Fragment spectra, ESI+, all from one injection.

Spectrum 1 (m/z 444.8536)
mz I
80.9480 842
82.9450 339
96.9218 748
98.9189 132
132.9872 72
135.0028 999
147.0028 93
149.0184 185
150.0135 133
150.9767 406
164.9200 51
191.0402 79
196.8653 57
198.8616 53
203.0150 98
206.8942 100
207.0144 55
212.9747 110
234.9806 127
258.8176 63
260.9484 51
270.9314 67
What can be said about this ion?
Likely inorganic or metal-containing ion. Estimated probability 0.80. Elutes at 0.3 min.

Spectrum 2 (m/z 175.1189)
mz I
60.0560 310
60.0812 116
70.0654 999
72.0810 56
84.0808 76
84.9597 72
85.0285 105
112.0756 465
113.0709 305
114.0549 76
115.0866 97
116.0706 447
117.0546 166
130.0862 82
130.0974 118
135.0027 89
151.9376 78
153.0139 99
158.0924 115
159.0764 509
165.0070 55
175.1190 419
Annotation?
Likely Arginine, NC(N)=NCCCC(N)C(=O)O (C6H14N4O2, [M+H]+). Estimated probability 0.88. Elutes at 0.3 min.
Fragment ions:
- m/z 175.1190 C6H15N4O2+ precursor
- m/z 158.0924 C6H12N3O2+ loss of NH3
- m/z 130.0974 C5H12N3O+ loss of CH3NO
- m/z 116.0706 C5H10NO2+ (piece *CCCC(N)C(=O)O)
- m/z 115.0866 C5H11N2O+ loss of CH4N2O
- m/z 114.0549 C5H8NO2+ loss of CH7N3
- m/z 113.0709 C5H9N2O+ loss of CH6N2O
- m/z 85.0285 C4H5O2+ loss of C2H10N4
- m/z 84.0808 C5H10N+ loss of CH5N3O2
- m/z 72.0810 C4H10N+
- m/z 70.0654 C4H8N+
- m/z 60.0812 C3H10N+
Structure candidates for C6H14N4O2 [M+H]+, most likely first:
- Arginine, NC(N)=NCCCC(N)C(=O)O, p=0.88
- other, p=0.12

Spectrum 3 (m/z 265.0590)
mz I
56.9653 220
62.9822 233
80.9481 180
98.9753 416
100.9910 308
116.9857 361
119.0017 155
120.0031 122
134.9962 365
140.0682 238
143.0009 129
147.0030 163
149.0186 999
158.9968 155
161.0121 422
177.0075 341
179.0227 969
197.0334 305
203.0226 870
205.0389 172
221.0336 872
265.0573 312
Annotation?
Likely calcium adduct ion: CaC8H17O7+. Estimated probability 0.67. Elutes at 0.4 min.

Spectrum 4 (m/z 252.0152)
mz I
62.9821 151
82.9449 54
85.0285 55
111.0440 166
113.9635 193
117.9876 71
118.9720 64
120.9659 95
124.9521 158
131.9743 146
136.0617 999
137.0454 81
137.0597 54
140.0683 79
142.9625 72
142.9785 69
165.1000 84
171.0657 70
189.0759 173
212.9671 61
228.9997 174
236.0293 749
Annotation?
By mass alone: 111.0440 C6H7O2+, 85.0285 C4H5O2+. Elutes at 0.5 min.

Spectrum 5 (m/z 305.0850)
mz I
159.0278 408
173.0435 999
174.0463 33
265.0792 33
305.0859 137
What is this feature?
Likely formula C11H14N4O5 ([M+Na]+, ion C11H14N4NaO5+). Estimated probability 0.88. Elutes at 0.5 min.
Fragment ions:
- m/z 305.0859 C11H14N4NaO5+ precursor
- m/z 173.0435 C6H6N4NaO+
- m/z 159.0278 C5H4N4NaO+
Structure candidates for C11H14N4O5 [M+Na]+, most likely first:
- 1-Methylinosine, Cn1cnc2c(ncn2C2OC(CO)C(O)C2O)c1=O, p=0.08
- 6-O-methylinosine, COc1ncnc2c1ncn2C1OC(CO)C(O)C1O, p=0.03
- other, p=0.89

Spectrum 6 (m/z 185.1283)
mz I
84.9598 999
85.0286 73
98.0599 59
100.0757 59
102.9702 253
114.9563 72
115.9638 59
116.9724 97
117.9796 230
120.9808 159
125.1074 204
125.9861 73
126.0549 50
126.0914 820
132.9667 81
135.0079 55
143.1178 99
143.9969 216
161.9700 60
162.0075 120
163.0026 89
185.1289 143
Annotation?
Likely formula C9H16N2O2 ([M+H]+, ion C9H17N2O2+). Some main peaks are unassigned, so the spectrum may be mixed. Elutes at 0.7 min.

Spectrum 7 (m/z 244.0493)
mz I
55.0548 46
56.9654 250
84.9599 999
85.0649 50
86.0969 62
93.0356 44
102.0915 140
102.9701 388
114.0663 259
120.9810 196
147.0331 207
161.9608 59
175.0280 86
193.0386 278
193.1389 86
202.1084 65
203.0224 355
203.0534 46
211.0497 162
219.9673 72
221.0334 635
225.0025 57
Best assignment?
Likely calcium adduct ion: CaC8H14NO5+. Estimated probability 0.68. Elutes at 0.7 min.

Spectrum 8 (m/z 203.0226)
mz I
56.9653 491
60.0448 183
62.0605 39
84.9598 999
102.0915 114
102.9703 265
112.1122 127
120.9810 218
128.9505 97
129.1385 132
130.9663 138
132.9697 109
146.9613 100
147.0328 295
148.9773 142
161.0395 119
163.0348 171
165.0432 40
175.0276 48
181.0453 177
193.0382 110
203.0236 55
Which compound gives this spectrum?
Likely calcium adduct ion: CaC6H11O5+. Estimated probability 0.58. Elutes at 0.7 min.

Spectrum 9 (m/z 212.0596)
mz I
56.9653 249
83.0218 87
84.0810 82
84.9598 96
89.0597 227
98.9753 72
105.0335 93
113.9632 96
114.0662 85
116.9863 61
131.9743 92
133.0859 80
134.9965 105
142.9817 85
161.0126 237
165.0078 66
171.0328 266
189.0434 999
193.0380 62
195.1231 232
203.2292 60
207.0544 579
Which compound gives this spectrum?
By mass alone: 133.0859 C6H13O3+, 89.0597 C4H9O2+, 84.0810 C5H10N+. Commonly read as 89.0597 (polyethylene glycol unit), though other structures fit. Elutes at 0.7 min.

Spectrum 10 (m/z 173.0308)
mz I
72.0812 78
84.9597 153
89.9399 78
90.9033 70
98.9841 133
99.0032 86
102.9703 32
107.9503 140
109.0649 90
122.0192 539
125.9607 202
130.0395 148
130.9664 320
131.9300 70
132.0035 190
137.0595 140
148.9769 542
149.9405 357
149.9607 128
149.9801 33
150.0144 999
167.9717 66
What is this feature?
Likely inorganic or metal-containing ion. Estimated probability 0.80. Elutes at 0.9 min.

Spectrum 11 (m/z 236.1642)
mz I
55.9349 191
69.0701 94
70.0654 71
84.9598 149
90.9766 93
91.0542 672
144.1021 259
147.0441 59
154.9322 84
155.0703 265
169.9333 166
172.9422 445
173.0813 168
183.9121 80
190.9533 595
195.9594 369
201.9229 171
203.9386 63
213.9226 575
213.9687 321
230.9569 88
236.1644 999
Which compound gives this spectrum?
Best ion formula, uncertain: C14H22NO2+. This spectrum alone may not be enough to confirm it. Some main peaks are unassigned, so the spectrum may be mixed. Elutes at 1.3 min.

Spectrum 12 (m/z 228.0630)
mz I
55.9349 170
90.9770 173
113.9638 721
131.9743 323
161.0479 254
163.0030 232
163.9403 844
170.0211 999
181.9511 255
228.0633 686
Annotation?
Likely inorganic or metal-containing ion. Estimated probability 0.80. Elutes at 1.5 min.

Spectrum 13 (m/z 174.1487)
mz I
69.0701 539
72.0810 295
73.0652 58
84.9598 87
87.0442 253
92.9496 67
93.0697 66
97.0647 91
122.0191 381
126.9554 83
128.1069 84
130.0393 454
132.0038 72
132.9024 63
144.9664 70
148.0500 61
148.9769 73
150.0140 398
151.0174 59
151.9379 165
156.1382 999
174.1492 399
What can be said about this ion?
Likely formula C9H19NO2 ([M+H]+, ion C9H20NO2+). Estimated probability 0.79. Elutes at 1.9 min.
Fragment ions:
- m/z 174.1492 C9H20NO2+ precursor
- m/z 156.1382 C9H18NO+ loss of H2O
- m/z 128.1069 C7H14NO+ loss of C2H6O
- m/z 97.0647 C6H9O+ loss of C3H11NO
- m/z 93.0697 C7H9+ loss of C2H11NO2
- m/z 87.0442 C4H7O2+ loss of C5H13N
- m/z 73.0652 C4H9O+
- m/z 72.0810 C4H10N+
- m/z 69.0701 C5H9+

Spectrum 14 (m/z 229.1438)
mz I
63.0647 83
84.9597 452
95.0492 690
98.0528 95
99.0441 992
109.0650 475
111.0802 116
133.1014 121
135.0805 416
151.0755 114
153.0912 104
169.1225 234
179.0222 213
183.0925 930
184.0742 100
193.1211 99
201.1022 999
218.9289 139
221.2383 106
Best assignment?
Best ion formula, uncertain: C12H21O4+. Another ion of the same compound would help confirm this. Estimated probability 0.89. Elutes at 2.2 min.
Fragment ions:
- m/z 169.1225 C10H17O2+ loss of C2H4O2
- m/z 153.0912 C9H13O2+ loss of C3H8O2
- m/z 151.0755 C9H11O2+ loss of C3H10O2
- m/z 135.0805 C9H11O+ loss of C3H10O3
- m/z 133.1014 C10H13+ loss of C2H8O4
- m/z 111.0802 C7H11O+
- m/z 109.0650 C7H9O+
- m/z 99.0441 C5H7O2+
- m/z 95.0492 C6H7O+

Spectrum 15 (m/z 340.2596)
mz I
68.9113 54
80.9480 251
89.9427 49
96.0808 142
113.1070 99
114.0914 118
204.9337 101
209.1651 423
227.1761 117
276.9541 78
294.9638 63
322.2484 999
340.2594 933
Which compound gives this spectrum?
Likely O=C1CCCCCNC(=O)CCCCCNC(=O)CCCCCN1 (C18H33N3O3, [M+H]+). Estimated probability 0.72. Elutes at 2.4 min.
Fragment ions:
- m/z 340.2594 C18H34N3O3+ precursor
- m/z 322.2484 C18H32N3O2+ loss of H2O
- m/z 227.1761 C12H23N2O2+
- m/z 209.1651 C12H21N2O+
- m/z 114.0914 C6H12NO+
- m/z 113.1070 C6H13N2+
- m/z 96.0808 C6H10N+
Structure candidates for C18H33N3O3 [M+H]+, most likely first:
- O=C1CCCCCNC(=O)CCCCCNC(=O)CCCCCN1, p=0.72
- other, p=0.28

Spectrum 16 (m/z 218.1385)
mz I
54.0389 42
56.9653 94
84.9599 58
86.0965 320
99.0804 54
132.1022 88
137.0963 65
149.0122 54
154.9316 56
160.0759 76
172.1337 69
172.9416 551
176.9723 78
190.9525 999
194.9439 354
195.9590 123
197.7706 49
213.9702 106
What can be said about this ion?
Composition C10H20NO4+; not identified further. Some main peaks are unassigned, so the spectrum may be mixed. Elutes at 2.4 min.

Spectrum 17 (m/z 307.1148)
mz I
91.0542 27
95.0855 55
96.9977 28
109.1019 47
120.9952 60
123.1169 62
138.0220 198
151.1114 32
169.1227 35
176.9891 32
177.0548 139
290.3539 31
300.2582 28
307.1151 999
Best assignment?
By mass alone: 169.1227 C10H17O2+, 123.1169 C9H15+, 95.0855 C7H11+, 91.0542 C7H7+. Elutes at 2.6 min.

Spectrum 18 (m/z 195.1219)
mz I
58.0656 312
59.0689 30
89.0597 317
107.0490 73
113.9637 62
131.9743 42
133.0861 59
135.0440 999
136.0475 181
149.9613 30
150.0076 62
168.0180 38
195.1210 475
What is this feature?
Best ion formula, uncertain: C8H19O5+. Possibly formed in the source. Elutes at 2.6 min.

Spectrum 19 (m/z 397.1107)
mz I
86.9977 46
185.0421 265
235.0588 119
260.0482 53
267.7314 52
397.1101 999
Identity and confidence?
Likely formula C16H22O10 ([M+Na]+, ion C16H22NaO10+). Elutes at 2.7 min.

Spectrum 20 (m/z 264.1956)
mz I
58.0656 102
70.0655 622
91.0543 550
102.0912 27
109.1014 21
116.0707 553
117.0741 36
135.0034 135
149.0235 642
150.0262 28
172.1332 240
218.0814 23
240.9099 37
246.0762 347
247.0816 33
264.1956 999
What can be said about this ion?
Composition C16H26NO2+; not identified further. Estimated probability 0.99. Elutes at 2.7 min.
Fragment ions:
- m/z 264.1956 C16H26NO2+ precursor
- m/z 172.1332 C9H18NO2+ loss of C7H8
- m/z 116.0707 C5H10NO2+
- m/z 102.0912 C5H12NO+
- m/z 91.0543 C7H7+
- m/z 70.0655 C4H8N+
- m/z 58.0656 C3H8N+
Structure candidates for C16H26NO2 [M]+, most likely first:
- CCCCOC(=O)CC[N+](C)(C)Cc1ccccc1 (in silico), p=0.14
- CCCCOC(=O)C(C)[N+](C)(C)Cc1ccccc1 (in silico), p=0.04
- other, p=0.82

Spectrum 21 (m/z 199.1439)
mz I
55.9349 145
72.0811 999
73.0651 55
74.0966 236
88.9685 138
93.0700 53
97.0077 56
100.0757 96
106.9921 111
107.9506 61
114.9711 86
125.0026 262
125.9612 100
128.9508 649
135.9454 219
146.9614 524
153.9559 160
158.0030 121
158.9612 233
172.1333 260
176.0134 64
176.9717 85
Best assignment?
Best ion formula, uncertain: C10H19N2O2+. Some main peaks are unassigned, so the spectrum may be mixed. Elutes at 2.8 min.

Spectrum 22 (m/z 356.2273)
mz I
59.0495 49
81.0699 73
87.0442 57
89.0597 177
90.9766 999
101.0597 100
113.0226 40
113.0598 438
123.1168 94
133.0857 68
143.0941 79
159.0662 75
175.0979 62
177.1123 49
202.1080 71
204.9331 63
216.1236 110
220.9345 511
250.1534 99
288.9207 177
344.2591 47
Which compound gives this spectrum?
Best ion formula, uncertain: C15H34NO8+. Another ion of the same compound would help confirm this. Some main peaks are unassigned, so the spectrum may be mixed. Elutes at 3.2 min.
